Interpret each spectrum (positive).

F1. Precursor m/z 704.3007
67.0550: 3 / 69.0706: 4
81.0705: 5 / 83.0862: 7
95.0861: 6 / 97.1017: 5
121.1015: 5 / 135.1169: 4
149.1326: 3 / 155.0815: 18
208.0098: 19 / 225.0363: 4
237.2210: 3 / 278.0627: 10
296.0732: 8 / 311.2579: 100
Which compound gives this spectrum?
By mass alone: 95.0861 C7H11+, 83.0862 C6H11+, 81.0705 C6H9+. No confident formula. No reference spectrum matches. Retention 704 s.

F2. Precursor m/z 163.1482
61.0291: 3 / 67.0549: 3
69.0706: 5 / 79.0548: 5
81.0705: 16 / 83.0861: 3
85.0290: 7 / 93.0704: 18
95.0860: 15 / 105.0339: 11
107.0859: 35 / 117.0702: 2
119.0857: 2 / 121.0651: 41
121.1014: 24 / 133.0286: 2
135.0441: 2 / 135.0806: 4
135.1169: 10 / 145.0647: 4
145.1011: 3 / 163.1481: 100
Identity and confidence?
Composition C12H19+; not identified further. (p = 1.00). Retention 687 s.
Peak formulas, by exact mass: 67.0549 C5H7+ (loss of C7H12); 69.0706 C5H9+ (loss of C7H10); 79.0548 C6H7+ (loss of C6H12); 81.0705 C6H9+ (loss of C6H10); 83.0861 C6H11+ (loss of C6H8); 93.0704 C7H9+ (loss of C5H10); 95.0860 C7H11+ (loss of C5H8); 107.0859 C8H11+ (loss of C4H8); 119.0857 C9H11+ (loss of C3H8); 121.1014 C9H13+ (loss of C3H6); 135.1169 C10H15+ (loss of C2H4); 163.1481 precursor

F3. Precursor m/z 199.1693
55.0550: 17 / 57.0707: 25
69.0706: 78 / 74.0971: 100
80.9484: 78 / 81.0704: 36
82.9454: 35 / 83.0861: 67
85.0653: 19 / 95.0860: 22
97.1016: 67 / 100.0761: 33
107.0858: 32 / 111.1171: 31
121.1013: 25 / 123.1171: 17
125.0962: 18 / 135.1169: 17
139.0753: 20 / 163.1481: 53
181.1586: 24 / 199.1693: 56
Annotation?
C12H23O2+; most likely C12H22O2 as [M+H]+. No structure assigned. (p = 0.96). Retention 690 s.
Peak formulas, by exact mass: 55.0550 C4H7+ (loss of C8H16O2); 57.0707 C4H9+ (loss of C8H14O2); 69.0706 C5H9+ (loss of C7H14O2); 81.0704 C6H9+ (loss of C6H14O2); 83.0861 C6H11+ (loss of C6H12O2); 85.0653 C5H9O+ (loss of C7H14O); 95.0860 C7H11+ (loss of C5H12O2); 97.1016 C7H13+ (loss of C5H10O2); 107.0858 C8H11+ (loss of C4H12O2); 111.1171 C8H15+ (loss of C4H8O2); 121.1013 C9H13+ (loss of C3H10O2); 123.1171 C9H15+ (loss of C3H8O2); 125.0962 C8H13O+ (loss of C4H10O); 135.1169 C10H15+ (loss of C2H8O2); 163.1481 C12H19+ (loss of 2 H2O); 181.1586 C12H21O+ (loss of H2O); 199.1693 precursor

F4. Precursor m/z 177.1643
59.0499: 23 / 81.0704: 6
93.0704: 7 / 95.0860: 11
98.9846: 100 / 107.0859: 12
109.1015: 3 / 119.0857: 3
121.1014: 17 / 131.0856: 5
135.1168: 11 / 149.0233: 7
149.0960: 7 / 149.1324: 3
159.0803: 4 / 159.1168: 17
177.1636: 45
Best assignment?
Composition C13H21+; not identified further. Possibly formed in the source. Retention 697 s.

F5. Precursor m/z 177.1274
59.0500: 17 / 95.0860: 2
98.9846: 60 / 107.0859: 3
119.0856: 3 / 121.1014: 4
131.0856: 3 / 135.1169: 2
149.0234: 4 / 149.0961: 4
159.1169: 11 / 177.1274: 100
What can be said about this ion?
Composition C12H17O+; not identified further. Retention 687 s.

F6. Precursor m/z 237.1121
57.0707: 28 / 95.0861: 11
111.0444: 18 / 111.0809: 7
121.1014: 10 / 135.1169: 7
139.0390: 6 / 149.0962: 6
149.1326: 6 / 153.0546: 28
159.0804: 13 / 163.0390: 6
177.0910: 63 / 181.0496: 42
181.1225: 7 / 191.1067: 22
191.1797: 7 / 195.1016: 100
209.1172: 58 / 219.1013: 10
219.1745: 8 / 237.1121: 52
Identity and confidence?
Tentative composition C13H17O4+. The call may need more than this one scan. (p = 0.74). Retention 694 s.
Peak formulas, by exact mass: 57.0707 C4H9+ (loss of C9H8O4); 95.0861 C7H11+ (loss of C6H6O4); 111.0444 C6H7O2+ (loss of C7H10O2); 111.0809 C7H11O+ (loss of C6H6O3); 121.1014 C9H13+ (loss of C4H4O4); 135.1169 C10H15+ (loss of C3H2O4); 139.0390 C7H7O3+ (loss of C6H10O); 149.0962 C10H13O+ (loss of C3H4O3); 149.1326 C11H17+ (loss of C2O4); 153.0546 C8H9O3+ (loss of C5H8O); 159.0804 C11H11O+ (loss of C2H6O3); 163.0390 C9H7O3+ (loss of C4H10O); 177.0910 C11H13O2+ (loss of C2H4O2); 181.0496 C9H9O4+ (loss of C4H8); 181.1225 C11H17O2+ (loss of C2O2); 191.1067 C12H15O2+ (loss of CH2O2); 195.1016 C11H15O3+ (loss of C2H2O); 209.1172 C12H17O3+ (loss of CO); 219.1013 C13H15O3+ (loss of H2O); 237.1121 precursor

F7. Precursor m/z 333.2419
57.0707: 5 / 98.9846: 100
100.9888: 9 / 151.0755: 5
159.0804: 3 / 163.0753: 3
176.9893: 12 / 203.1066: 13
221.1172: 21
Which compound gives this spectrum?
Tentative composition C21H33O3+. This scan alone may not settle the call. Some main peaks are unassigned, so the spectrum may be mixed. Retention 693 s.

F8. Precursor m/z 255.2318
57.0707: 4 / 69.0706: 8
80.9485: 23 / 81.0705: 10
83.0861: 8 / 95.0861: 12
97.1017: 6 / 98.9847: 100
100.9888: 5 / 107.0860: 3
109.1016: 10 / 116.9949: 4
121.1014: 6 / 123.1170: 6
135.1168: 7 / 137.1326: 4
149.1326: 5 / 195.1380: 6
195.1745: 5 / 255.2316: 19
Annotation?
Composition C16H31O2+; not identified further. Some main peaks are unassigned, so the spectrum may be mixed. Retention 687 s.

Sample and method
Organism listed for the study: Bathymodiolus antarcticus|1684310
Mass spectrometer: Q Exactive
Preparation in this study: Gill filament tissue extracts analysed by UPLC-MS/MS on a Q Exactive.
Material: gill filament
Study: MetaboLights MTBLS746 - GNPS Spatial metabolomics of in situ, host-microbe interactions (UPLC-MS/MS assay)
Tags: GNPS Metabolomics MetaboLights
MassIVE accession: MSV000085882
